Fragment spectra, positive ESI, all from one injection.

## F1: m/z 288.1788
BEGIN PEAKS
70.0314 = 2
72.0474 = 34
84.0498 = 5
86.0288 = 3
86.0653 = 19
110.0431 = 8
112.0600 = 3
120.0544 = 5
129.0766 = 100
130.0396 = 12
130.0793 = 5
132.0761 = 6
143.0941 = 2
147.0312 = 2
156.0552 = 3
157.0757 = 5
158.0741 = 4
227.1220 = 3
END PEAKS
Reads as magnesium adduct ion (MgC13H28O5+). Retention 130 s.

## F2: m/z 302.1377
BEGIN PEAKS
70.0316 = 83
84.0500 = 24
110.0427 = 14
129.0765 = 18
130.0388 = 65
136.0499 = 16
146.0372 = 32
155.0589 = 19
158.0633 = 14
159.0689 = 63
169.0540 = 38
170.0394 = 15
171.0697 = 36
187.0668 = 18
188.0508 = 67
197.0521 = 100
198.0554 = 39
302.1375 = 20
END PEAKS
Unassigned. Retention 106 s.

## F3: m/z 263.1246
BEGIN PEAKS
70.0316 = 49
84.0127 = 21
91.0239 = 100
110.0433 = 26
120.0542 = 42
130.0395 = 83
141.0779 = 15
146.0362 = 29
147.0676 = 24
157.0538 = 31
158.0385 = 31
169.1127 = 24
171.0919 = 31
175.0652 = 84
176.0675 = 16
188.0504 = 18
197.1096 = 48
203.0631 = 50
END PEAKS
By mass alone: 130.0395 C7H4N3+. Retention 68 s.

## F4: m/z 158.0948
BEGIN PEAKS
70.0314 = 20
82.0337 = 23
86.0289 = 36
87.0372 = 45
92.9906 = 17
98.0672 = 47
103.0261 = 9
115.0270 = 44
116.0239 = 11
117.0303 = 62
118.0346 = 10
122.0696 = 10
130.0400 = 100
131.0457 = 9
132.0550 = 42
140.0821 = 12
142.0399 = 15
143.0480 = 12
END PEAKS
Unknown. Retention 51 s.

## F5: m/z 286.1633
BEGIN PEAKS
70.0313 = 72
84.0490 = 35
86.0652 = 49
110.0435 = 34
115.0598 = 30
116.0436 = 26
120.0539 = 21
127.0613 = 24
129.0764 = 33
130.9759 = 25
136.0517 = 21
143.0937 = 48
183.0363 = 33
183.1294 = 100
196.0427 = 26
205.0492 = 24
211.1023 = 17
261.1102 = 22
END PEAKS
No annotation. Retention 81 s.

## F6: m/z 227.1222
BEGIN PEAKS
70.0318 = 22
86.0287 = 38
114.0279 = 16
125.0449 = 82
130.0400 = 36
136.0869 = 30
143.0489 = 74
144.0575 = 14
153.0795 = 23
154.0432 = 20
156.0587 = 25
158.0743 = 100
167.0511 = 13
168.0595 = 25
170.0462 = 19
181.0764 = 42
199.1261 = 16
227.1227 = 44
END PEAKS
Neutral losses: CO to 199.1261. Retention 108 s.

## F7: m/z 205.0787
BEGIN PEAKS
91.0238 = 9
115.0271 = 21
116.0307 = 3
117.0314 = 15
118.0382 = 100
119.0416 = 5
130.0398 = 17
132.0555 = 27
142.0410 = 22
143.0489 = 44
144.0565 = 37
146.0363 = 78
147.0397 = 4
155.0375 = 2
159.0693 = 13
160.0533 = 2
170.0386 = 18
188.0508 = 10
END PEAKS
Neutral losses: NH3 to 188.0508. Retention 40 s.

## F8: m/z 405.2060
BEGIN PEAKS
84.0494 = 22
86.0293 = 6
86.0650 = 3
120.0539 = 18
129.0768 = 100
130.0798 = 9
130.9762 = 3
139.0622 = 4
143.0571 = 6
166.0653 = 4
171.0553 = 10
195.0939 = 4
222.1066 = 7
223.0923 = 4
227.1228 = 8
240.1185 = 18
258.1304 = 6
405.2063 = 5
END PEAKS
Reads as magnesium adduct ion (MgC14H34N2O8Na+). Retention 116 s.

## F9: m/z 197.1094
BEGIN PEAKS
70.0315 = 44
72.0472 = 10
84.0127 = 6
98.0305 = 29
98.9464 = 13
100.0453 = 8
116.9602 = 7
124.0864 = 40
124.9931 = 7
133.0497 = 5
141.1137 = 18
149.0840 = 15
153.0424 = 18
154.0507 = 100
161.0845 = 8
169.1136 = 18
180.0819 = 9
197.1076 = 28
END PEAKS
Neutral losses: CO to 169.1136. Retention 122 s.

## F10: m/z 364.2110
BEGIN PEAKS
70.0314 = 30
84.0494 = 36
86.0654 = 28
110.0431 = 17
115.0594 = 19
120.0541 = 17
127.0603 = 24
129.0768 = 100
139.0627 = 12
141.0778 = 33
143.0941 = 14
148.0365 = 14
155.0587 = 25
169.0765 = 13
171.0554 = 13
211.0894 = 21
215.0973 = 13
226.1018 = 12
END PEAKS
By mass alone: 169.0765 C11H9N2+. Retention 138 s.

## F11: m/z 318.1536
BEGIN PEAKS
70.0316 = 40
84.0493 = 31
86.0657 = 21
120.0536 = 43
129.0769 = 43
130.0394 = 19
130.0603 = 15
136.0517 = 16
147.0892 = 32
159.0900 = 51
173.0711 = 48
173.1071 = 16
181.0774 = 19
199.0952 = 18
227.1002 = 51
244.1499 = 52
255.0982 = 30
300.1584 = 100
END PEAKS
By mass alone: 130.0394 C7H4N3+. Retention 118 s.

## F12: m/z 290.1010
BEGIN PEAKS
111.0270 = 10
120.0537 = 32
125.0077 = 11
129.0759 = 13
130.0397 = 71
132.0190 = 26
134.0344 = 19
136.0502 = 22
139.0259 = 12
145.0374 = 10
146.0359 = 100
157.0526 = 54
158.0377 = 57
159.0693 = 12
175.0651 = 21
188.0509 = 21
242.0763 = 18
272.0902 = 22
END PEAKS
Neutral losses: H2O to 272.0902. By mass alone: 136.0502 C6H6N3O+, 134.0344 C6H4N3O+, 130.0397 C7H4N3+. Retention 63 s.

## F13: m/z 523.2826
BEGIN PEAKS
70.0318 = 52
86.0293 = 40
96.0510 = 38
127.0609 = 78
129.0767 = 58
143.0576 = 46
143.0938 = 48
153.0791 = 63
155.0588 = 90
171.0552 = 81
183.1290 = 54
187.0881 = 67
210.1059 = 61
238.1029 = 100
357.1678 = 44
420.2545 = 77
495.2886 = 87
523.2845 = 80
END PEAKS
Unassigned. Retention 139 s.

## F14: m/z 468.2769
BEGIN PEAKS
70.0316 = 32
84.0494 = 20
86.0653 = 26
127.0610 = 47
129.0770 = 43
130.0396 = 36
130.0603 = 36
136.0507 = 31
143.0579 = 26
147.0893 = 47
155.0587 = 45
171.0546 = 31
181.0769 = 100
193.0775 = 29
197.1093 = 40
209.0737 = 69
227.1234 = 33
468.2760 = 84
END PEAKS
By mass alone: 130.0396 C7H4N3+. Retention 113 s.

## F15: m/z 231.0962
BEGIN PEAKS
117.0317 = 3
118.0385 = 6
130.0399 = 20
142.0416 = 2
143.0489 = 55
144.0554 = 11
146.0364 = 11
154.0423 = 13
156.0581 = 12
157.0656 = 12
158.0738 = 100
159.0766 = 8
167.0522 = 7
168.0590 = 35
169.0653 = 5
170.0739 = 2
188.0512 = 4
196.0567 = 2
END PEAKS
No annotation. Retention 93 s.

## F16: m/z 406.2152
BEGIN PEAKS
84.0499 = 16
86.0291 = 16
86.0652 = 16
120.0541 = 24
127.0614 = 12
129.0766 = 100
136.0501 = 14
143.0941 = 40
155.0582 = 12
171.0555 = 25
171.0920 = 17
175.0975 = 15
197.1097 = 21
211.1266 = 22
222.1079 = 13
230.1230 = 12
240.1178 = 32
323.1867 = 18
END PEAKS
By mass alone: 171.0920 C11H11N2+, 136.0501 C6H6N3O+. Retention 108 s.

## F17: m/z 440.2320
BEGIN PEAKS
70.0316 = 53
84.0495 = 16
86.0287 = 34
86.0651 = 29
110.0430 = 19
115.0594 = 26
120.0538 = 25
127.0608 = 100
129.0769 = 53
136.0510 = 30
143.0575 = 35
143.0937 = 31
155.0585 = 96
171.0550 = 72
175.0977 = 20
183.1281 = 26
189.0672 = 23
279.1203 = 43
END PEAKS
Not annotated. Retention 136 s.

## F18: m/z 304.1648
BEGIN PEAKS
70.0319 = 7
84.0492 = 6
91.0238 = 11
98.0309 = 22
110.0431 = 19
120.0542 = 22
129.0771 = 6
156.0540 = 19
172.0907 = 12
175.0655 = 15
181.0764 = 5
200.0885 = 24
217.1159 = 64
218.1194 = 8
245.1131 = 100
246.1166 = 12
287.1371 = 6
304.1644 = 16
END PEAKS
Reads as magnesium adduct ion (MgC14H29O3Cl+). Retention 51 s.

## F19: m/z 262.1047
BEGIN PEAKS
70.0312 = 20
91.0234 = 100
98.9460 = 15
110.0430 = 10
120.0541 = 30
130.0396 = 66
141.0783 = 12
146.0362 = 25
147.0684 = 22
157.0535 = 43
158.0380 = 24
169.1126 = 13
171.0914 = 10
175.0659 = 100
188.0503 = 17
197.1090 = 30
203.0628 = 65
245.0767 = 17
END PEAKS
Neutral losses: NH3 to 245.0767. By mass alone: 171.0914 C11H11N2+, 130.0396 C7H4N3+. Retention 69 s.

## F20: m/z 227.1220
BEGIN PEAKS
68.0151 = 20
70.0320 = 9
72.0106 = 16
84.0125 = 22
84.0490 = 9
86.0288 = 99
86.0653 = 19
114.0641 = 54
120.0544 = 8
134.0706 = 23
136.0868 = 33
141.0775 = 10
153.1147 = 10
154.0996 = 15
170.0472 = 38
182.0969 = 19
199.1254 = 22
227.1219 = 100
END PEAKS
Possibly a dimer of the ion at 114.0641. Retention 72 s.

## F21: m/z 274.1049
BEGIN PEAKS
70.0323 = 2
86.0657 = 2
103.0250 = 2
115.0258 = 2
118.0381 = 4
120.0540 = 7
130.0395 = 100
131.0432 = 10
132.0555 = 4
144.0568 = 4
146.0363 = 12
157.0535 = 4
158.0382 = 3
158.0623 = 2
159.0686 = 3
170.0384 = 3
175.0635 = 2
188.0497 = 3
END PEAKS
By mass alone: 130.0395 C7H4N3+. Ranked ion formulas (unconfirmed): C11H20N3OS2+ 0.14. Retention 97 s.

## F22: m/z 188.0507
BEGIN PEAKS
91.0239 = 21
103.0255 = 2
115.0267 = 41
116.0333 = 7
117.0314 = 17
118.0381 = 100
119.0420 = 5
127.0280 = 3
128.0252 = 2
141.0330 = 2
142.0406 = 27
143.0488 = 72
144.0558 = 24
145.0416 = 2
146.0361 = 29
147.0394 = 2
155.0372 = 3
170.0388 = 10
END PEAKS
Neutral losses: H2O to 170.0388. Retention 39 s.

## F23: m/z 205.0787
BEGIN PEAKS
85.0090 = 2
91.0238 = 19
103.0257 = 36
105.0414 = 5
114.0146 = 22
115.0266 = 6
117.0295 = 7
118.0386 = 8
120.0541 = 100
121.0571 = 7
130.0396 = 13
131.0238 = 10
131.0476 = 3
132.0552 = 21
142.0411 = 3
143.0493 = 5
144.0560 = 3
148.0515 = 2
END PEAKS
Neutral losses: C3H9NO2 to 114.0146. Retention 80 s.

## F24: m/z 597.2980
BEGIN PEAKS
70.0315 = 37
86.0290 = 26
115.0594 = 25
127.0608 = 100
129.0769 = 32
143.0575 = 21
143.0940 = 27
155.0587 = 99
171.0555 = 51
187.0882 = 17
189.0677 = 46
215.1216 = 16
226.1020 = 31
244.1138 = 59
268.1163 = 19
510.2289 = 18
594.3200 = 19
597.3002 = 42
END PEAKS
No annotation. Retention 144 s.

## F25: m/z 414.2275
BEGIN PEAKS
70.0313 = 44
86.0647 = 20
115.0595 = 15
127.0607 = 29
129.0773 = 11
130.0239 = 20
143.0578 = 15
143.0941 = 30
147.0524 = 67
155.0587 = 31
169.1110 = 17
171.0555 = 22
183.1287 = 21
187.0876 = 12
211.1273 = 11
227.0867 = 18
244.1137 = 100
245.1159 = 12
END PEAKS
Reads as magnesium adduct ion (MgC18H36N3O4S+). Retention 68 s.

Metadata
Organism: Bacillus sp.
MS platform: impact HD
Extract: SPE HLB, 100% MeOH elution
Material: culture extract of skin isolate
Medium: TSB
Setting: human skin isolate
Data set: Human Skin Microbiome Isolates
